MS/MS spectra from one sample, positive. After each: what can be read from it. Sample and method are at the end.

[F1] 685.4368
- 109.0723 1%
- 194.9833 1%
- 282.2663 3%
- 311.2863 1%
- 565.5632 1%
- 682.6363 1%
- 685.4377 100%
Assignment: Best ion formula, uncertain: C37H67O7P2+. This scan alone may not settle the call. RT = 437 s

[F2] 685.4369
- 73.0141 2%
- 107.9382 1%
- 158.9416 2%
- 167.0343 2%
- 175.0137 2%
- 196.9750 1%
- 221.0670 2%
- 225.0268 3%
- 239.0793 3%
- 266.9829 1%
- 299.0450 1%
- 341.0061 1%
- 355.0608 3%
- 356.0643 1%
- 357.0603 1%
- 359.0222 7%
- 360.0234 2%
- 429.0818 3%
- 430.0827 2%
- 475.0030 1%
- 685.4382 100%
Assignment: The ion is C42H63NaO4P+. This ion alone may not settle the call. RT = 534 s

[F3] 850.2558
- 73.0137 3%
- 147.0414 3%
- 149.0224 4%
- 167.0335 7% C8H7O4+
- 223.0474 25% C10H9NO5+•
- 224.0496 4%
- 225.0277 11% C9H7NO6+•
- 239.0781 4%
- 266.9877 4%
- 281.0398 6%
- 282.0406 3%
- 284.9973 19%
- 285.9966 4%
- 286.9962 4%
- 297.0697 8%
- 299.0509 44%
- 300.0501 10% C15H10NO6+
- 301.0508 5%
- 303.0100 4%
- 341.0080 11%
- 342.0124 3%
- 355.0615 100%
- 356.0613 43% C14H14NO10+
- 357.0588 23%
- 359.0211 41%
- 360.0198 12% C12H10NO12+
- 361.0193 9% C16H9O10+
- 371.0931 27%
- 372.0924 9% C15H18NO10+
- 373.0851 7%
- 415.0280 4%
- 429.0854 21% C24H15NO7+•
- 430.0828 10% C13H20NO15+
- 431.0832 5% C17H19O13+
- 445.1124 8% C22H21O10+
- 446.1130 4%
Assignment: Best ion formula, uncertain: C42H44NO18+. This ion alone may not settle the call. (p = 0.78). RT = 460 s

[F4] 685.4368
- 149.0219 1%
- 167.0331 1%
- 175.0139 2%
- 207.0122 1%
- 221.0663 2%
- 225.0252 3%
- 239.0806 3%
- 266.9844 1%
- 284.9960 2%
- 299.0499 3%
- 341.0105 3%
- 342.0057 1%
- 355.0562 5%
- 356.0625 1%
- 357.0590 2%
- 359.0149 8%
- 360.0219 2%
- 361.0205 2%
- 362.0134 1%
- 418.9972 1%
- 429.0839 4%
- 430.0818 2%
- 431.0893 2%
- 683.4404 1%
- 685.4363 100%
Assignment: Best ion formula, uncertain: C42H63NaO4P+. This ion alone may not settle the call. RT = 530 s

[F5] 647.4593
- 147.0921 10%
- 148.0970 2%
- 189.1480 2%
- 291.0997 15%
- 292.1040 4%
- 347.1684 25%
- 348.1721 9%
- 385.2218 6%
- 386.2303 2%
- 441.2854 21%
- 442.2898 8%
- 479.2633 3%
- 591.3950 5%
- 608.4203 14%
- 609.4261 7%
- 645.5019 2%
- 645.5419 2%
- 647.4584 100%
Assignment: Neutral losses: C4H8 to 591.3950. Low-mass fragments fit 147.0921 C9H11N2+. RT = 473 s

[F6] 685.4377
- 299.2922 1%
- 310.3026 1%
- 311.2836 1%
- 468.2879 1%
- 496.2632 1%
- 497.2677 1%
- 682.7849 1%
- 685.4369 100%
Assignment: Best ion formula, uncertain: C37H67O7P2+. This scan alone may not settle the call. RT = 441 s

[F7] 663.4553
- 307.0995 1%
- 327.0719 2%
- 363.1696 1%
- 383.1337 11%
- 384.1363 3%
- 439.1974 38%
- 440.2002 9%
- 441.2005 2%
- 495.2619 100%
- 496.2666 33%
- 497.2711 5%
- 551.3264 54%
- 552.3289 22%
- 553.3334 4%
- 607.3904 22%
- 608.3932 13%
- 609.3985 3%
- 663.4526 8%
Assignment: The ion is C42H64O4P+. This scan alone may not settle the call. RT = 502 s

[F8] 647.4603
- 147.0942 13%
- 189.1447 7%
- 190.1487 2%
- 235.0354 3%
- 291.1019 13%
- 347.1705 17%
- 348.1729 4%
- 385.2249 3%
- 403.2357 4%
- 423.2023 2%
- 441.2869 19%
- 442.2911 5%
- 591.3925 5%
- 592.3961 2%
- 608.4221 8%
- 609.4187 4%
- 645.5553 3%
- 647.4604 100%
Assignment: Best ion formula, uncertain: C42H64O3P+. This spectrum alone may not be enough to confirm it. RT = 471 s

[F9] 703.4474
- 383.1334 2%
- 439.1974 19%
- 495.2632 100% C28H41NaO4P+
- 496.2700 7%
- 551.3279 92%
- 552.3336 12%
- 607.3893 74%
- 608.3933 8%
- 663.3868 2%
- 663.4536 51%
- 664.4570 3%
- 701.4108 12%
- 703.4490 3% precursor
Assignment: Best ion formula, uncertain: C42H65NaO5P+. (p = 0.87). RT = 506 s

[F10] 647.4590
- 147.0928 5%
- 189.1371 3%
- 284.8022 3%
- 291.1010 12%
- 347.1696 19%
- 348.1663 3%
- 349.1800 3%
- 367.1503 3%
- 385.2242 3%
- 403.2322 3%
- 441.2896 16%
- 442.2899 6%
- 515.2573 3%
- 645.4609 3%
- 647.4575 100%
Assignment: Best ion formula, uncertain: C42H64O3P+. This scan alone may not settle the call. RT = 463 s

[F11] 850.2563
- 73.0142 6%
- 149.0204 7%
- 167.0344 8% C8H7O4+
- 223.0474 24% C10H9NO5+•
- 224.0476 6%
- 225.0266 11% C9H7NO6+•
- 239.0806 5%
- 266.9846 7%
- 281.0378 9%
- 282.0420 4%
- 284.9988 23%
- 285.9989 7%
- 286.9944 3%
- 297.0696 9%
- 299.0504 40%
- 300.0495 9% C15H10NO6+
- 301.0492 6%
- 303.0082 3%
- 341.0070 8%
- 342.0069 3%
- 355.0606 100%
- 356.0606 36% C14H14NO10+
- 357.0595 22% C18H13O8+
- 358.0617 4%
- 359.0190 40%
- 360.0199 13%
- 361.0169 7%
- 371.0931 33%
- 372.0928 9% C15H18NO10+
- 373.0796 12% C18H15NO8+•
- 374.0769 3%
- 415.0239 4%
- 429.0823 21% C21H17O10+
- 430.0843 9%
- 431.0785 7%
- 445.1124 7% C22H21O10+
Assignment: Best ion formula, uncertain: C42H44NO18+. This ion alone may not settle the call. (p = 0.78). RT = 458 s

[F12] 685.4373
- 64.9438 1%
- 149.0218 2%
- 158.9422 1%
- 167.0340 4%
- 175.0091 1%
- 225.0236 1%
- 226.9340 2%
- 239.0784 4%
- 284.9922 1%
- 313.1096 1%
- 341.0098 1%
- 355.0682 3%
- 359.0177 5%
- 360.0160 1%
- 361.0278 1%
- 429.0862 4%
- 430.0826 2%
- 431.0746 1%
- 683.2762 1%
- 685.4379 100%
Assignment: The ion is C42H63NaO4P+. This ion alone may not settle the call. RT = 533 s

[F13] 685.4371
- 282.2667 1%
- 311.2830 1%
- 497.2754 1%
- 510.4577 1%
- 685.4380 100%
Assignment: Best ion formula, uncertain: C37H67O7P2+. This scan alone may not settle the call. RT = 440 s

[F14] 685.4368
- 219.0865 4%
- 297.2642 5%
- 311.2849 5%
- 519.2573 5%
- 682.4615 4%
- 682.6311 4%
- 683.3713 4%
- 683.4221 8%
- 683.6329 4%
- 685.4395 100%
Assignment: The ion is C42H63NaO4P+. This ion alone may not settle the call. RT = 491 s

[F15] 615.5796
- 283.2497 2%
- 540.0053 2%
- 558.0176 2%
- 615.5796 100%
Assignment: Likely inorganic or metal-containing ion. This scan alone may not settle the call. (p = 0.78). RT = 533 s

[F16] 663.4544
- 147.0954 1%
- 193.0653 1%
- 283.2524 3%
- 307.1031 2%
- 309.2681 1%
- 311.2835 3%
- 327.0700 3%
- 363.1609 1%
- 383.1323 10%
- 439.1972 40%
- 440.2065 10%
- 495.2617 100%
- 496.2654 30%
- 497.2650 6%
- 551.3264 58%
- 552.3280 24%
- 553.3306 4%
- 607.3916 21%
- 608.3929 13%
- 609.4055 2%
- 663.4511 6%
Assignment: The ion is C42H64O4P+. This scan alone may not settle the call. RT = 496 s

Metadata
Sample origin: Staphylococcus sp.
MS platform: impact HD
Setting: human skin isolate
Medium: TSB
Material: culture extract of skin isolate
Extract: SPE HLB, 100% MeOH elution
Project: Human Skin Microbiome Isolates
